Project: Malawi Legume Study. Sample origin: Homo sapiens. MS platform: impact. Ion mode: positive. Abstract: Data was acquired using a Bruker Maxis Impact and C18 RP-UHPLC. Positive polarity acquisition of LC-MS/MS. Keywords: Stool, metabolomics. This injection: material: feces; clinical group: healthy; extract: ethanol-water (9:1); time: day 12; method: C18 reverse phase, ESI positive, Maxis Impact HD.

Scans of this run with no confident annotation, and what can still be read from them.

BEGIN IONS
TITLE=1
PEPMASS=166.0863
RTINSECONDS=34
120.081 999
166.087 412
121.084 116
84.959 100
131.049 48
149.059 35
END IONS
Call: Likely Phenylalanine, NC(Cc1ccccc1)C(=O)O (C9H11NO2, [M+H]+). Likely class: Carboxylic acids and derivatives. A better scan would help confirm this. Estimated probability 0.85.
Structure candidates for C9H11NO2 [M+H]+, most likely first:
  Phenylalanine, NC(Cc1ccccc1)C(=O)O 85%
  none of these 15%
Fragment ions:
  166.087 = C9H12NO2+ (precursor)
  131.049 = C9H7O+ (loss of H2O + NH3)
  120.081 = C8H10N+ phenylalanine immonium

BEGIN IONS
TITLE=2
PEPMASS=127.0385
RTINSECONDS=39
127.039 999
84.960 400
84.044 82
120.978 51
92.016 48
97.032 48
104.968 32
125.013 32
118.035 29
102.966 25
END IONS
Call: Tentative composition C6H7O3+. A better scan would help confirm this.

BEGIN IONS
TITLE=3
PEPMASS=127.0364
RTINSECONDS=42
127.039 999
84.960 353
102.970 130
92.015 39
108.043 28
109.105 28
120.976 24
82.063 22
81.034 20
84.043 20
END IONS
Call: Reads as inorganic or metal-containing ion. Estimated probability 0.80.

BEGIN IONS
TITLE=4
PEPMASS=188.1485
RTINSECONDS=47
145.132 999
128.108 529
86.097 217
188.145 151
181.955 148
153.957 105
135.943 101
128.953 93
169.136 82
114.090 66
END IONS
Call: Small ions: 86.097 C5H12N+. Commonly read as 86.097 (leucine or isoleucine immonium), though other structures fit.

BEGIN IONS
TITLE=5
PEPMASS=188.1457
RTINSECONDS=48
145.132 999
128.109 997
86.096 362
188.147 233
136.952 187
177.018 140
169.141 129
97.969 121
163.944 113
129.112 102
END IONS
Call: Small ions: 86.096 C5H12N+. Commonly read as 86.096 (leucine or isoleucine immonium), though other structures fit.

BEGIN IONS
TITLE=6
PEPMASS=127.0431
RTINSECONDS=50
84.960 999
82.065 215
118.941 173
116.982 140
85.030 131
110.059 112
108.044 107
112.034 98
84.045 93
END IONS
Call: Reads as inorganic or metal-containing ion. A better scan would help confirm this. Estimated probability 0.78.

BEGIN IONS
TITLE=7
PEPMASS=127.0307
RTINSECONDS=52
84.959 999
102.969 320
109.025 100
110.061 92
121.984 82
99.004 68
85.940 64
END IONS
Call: Reads as inorganic or metal-containing ion. Estimated probability 0.80.

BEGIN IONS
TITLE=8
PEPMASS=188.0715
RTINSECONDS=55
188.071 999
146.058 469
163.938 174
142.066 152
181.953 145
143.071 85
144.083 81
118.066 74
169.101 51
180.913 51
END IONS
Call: Ion formula C11H10NO2+; adduct and structure open. A better scan would help confirm this.
